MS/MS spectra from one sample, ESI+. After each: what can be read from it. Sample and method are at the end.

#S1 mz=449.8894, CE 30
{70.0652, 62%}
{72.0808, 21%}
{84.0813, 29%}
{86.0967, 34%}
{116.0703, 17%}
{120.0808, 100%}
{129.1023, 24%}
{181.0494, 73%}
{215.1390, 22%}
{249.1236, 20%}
Low-mass fragments fit 129.1023 C6H13N2O+, 120.0808 C8H10N+, 116.0703 C5H10NO2+, 86.0967 C5H12N+, 84.0813 C5H10N+, 72.0808 C4H10N+, 70.0652 C4H8N+. Possible markers: 120.0808 (phenylalanine immonium), 86.0967 (leucine or isoleucine immonium), 84.0813 (lysine or pipecolate immonium). No confident formula. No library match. The spectrum may be mixed. Retention 5.8 min.

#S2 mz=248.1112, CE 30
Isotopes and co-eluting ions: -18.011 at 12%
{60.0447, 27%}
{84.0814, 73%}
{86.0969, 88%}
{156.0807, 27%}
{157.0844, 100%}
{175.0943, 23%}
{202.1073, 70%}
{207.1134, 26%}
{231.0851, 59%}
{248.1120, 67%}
The ion is C13H15N2O3+. The selected precursor is its M+1 isotope peak. Retention 5.9 min.

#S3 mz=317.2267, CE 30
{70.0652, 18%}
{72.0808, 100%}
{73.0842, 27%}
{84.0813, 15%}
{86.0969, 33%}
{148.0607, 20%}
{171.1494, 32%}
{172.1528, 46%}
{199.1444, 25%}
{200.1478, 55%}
Likely formula C15H29N3O4 ([M+H]+, ion C15H30N3O4+). The selected precursor is its M+1 isotope peak. Retention 6.0 min.

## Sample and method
Mass spectrometer: Thermo Q Exactive Orbitrap
Study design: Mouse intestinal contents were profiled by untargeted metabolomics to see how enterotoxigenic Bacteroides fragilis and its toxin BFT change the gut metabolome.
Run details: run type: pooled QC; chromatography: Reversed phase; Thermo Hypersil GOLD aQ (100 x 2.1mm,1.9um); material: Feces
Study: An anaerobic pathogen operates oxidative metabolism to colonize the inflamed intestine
